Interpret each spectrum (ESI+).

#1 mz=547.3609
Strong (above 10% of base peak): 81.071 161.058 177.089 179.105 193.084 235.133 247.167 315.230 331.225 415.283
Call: Tentative composition C30H52NaO7+. Estimated probability 0.59. Elutes at 483 s.
Assigned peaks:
- 81.071: C6H9+
- 161.058: C8H10NaO2+
- 177.089: C9H14NaO2+
- 179.105: C9H16NaO2+
- 193.084: C9H14NaO3+
- 235.133: C14H19O3+
- 247.167: C14H24NaO2+
- 315.230: C19H32NaO2+
- 331.225: C19H32NaO3+
- 415.283: C24H40NaO4+

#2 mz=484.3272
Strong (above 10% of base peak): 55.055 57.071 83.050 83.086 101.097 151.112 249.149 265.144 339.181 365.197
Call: Small ions: 151.112 C10H15O+, 101.097 C6H13O+, 83.086 C6H11+, 83.050 C5H7O+, 55.055 C4H7+. Elutes at 493 s.

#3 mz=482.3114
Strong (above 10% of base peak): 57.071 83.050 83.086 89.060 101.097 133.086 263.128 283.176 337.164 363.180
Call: Tentative formulas, best first: C26H44NO7+, score 0.74. If C26H44NO7+: fragment formulas: 337.164 C18H25O6+, 283.176 C12H27O7+, 263.128 C15H19O4+, 101.097 C6H13O+, 83.086 C6H11+, 83.050 C5H7O+, 57.071 C4H9+. Elutes at 489 s.

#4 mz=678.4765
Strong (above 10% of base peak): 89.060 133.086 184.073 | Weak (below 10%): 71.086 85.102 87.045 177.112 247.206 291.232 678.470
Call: Small ions: 133.086 C6H13O3+, 89.060 C4H9O2+, 87.045 C4H7O2+, 85.102 C6H13+, 71.086 C5H11+. Elutes at 507 s.

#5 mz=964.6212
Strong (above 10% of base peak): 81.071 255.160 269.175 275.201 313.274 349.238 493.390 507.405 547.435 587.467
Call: Small ions: 81.071 C6H9+. Elutes at 492 s.

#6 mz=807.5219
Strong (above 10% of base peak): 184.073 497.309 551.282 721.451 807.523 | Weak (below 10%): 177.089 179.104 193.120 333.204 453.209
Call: No confident match or formula. Elutes at 494 s.

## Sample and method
Organism or sample type: Ratibida pinnata
Mass spectrometer: Orbitrap Fusion
Sample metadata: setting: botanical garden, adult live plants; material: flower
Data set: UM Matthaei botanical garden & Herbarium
Keywords: Plant peptides
